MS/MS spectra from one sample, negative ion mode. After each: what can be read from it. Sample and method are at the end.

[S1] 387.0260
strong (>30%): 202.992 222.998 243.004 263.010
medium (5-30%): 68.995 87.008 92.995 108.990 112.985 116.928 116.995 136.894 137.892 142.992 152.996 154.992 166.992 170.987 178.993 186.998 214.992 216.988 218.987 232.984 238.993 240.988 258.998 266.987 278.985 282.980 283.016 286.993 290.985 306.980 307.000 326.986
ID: Formula: undetermined. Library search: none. The spectrum may be mixed. RT 554 s. CE 35.

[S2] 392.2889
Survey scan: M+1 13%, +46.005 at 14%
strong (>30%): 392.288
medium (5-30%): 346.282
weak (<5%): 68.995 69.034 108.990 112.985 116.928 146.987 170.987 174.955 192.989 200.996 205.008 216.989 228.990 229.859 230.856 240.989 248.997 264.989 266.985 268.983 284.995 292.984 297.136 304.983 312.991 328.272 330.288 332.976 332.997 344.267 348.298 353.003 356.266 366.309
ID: Ion formula C24H39O4-; adduct and structure open. What was isolated is the M+1 isotope of that ion. RT 569 s. CE 35.

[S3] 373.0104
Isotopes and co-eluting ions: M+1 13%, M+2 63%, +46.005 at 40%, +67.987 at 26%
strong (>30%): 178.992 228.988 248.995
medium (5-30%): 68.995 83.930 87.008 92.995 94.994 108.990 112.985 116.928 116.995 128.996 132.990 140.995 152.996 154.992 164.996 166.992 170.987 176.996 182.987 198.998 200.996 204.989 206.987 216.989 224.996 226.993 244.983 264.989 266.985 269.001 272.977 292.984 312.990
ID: Formula: undetermined. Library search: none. RT 548 s. CE 35.

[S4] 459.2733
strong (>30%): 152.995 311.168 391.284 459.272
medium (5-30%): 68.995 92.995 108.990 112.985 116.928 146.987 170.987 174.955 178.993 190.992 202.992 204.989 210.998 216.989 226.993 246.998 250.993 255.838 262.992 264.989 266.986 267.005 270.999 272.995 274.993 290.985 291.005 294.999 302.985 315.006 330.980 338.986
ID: Ion formula C25H40NaO6-; adduct and structure open. This ion alone may not settle the call. Much of the strong signal is not assigned to this ion. The spectrum may be mixed. RT 570 s. CE 35.

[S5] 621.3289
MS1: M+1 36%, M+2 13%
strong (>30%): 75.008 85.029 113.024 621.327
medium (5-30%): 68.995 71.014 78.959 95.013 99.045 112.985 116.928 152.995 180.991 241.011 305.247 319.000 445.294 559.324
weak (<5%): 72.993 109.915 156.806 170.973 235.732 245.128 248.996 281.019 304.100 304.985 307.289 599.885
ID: C33H49O11-; most likely C33H50O11 as [M-H]-. No structure assigned. RT 553 s. CE 35.
Peak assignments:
- 71.014: C3H3O2-
- 72.993: C2HO3-
- 75.008: C2H3O3-
- 85.029: C4H5O2-
- 95.013: C5H3O2-
- 99.045: C5H7O2-
- 113.024: C5H5O3-
- 305.247: C20H33O2-
- 445.294: C27H41O5- (loss of C6H8O6)
- 559.324: C32H47O8- (loss of CH2O3)
- 621.327: precursor

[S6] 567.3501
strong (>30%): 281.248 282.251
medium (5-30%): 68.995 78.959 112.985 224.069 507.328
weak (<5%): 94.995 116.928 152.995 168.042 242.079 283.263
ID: Ion formula C27H53NO9P-; adduct and structure open. What was isolated is the M+1 isotope of that ion. RT 553 s. CE 35.

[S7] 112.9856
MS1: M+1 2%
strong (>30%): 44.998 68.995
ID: Likely Trifluoroacetic acid, O=C(O)C(F)(F)F (C2HF3O2, [M-H]-). Class: Carboxylic acids and derivatives. RT 551 s. CE 35.
Ranked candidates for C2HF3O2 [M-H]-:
- 81% Trifluoroacetic acid, O=C(O)C(F)(F)F
- 19% something else
Peak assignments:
- 68.995: CF3- (loss of CO2)

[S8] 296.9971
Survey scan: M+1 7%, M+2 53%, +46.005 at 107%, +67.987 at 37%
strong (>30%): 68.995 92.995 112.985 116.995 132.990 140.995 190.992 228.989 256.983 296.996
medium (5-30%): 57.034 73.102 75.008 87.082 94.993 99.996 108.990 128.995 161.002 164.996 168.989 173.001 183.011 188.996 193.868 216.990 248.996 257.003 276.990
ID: Precursor loses HF to 276.990. Formula: undetermined. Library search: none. RT 548 s. CE 35.

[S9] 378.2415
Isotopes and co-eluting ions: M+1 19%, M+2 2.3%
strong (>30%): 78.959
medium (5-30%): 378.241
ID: Probably SPBP 18:1;O2, C18H38NO5P, as [M-H]-. RT 570 s. CE 35.
Peak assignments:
- 78.959: O3P-
- 378.241: precursor

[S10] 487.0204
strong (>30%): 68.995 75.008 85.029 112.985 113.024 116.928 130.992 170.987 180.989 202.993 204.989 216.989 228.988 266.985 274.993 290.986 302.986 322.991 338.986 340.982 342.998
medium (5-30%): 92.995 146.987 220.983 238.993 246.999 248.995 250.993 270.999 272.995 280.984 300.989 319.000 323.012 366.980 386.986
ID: Formula: undetermined. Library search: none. The spectrum may be mixed. RT 575 s. CE 35.

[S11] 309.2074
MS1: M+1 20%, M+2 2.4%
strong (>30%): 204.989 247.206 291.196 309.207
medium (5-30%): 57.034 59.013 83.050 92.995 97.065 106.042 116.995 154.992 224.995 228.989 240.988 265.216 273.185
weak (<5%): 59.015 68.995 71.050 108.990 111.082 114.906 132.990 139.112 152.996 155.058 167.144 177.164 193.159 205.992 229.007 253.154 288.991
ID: C18H29O4-; most likely C18H30O4 as [M-H]-. No structure assigned. Class: Fatty Acyls. RT 570 s. CE 35.
Peak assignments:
- 57.034: C3H5O-
- 59.013: C2H3O2-
- 71.050: C4H7O-
- 83.050: C5H7O-
- 97.065: C6H9O-
- 111.082: C7H11O- (loss of C11H18O3)
- 139.112: C9H15O- (loss of C9H14O3)
- 167.144: C11H19O- (loss of C7H10O3)
- 177.164: C13H21- (loss of C5H8O4)
- 193.159: C13H21O- (loss of C5H8O3)
- 247.206: C17H27O- (loss of CH2O3)
- 265.216: C17H29O2- (loss of CO2)
- 273.185: C18H25O2- (loss of 2 H2O)
- 309.207: precursor

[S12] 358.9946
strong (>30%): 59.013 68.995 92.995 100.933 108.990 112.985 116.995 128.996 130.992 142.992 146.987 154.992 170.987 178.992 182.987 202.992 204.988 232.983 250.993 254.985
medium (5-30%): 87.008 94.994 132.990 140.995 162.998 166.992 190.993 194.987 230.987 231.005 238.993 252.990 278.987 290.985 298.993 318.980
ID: Reads as metal adduct ion. The spectrum may be mixed. RT 552 s. CE 35.

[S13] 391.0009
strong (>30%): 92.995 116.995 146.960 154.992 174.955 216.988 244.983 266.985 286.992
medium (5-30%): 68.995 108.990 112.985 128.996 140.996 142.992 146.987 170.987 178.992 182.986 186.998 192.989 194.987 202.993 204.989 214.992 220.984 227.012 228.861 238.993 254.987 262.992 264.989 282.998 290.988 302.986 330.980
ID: Formula: undetermined. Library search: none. The spectrum may be mixed. RT 564 s. CE 35.

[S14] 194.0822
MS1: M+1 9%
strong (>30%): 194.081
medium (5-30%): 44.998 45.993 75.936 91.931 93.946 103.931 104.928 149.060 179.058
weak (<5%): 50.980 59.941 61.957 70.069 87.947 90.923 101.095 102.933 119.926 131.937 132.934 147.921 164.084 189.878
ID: C10H12NO3-; most likely C10H13NO3 as [M-H]-. No structure assigned. RT 555 s. CE 35.

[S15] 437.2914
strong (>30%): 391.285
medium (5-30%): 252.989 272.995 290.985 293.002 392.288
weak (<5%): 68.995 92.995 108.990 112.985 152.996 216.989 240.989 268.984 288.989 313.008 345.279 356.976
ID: Ion formula C25H41O6-; adduct and structure open. This ion alone may not settle the call. The spectrum may be mixed. RT 569 s. CE 35.

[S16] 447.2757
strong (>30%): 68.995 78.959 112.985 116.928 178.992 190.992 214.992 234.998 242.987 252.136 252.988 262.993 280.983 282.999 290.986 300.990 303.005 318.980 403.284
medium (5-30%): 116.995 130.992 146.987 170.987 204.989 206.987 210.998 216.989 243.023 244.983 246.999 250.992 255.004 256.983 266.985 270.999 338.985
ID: Tentative composition C26H39O6-. A better scan would help confirm this. Much of the strong signal is not assigned to this ion. The spectrum may be mixed. RT 571 s. CE 35.

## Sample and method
Species: Homo sapiens
Mass spectrometer: Thermo Orbitrap Fusion Lumos Tribrid
Clinical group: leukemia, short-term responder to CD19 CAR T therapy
Time: day 28 after CAR T infusion
Method: reversed-phase negative
Material: bone marrow serum
Treatment: CD19 CAR T cell therapy
Sample metadata: outcome: Short term responders
Study: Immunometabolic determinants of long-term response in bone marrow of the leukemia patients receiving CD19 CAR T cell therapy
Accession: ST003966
